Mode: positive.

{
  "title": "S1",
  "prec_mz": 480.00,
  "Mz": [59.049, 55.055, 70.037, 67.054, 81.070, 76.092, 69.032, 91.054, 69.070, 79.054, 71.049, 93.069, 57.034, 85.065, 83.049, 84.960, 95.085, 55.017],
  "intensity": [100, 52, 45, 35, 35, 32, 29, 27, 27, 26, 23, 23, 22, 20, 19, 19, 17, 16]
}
By mass alone: 85.065 C5H9O+, 83.049 C5H7O+, 81.070 C6H9+, 79.054 C6H7+, 71.049 C4H7O+, 69.070 C5H9+, 67.054 C5H7+, 59.049 C3H7O+, 57.034 C3H5O+, 55.055 C4H7+, 55.017 C3H3O+. Formula: undetermined. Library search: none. Observed at 7.8 min.

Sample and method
Species named by the depositors: Water
Study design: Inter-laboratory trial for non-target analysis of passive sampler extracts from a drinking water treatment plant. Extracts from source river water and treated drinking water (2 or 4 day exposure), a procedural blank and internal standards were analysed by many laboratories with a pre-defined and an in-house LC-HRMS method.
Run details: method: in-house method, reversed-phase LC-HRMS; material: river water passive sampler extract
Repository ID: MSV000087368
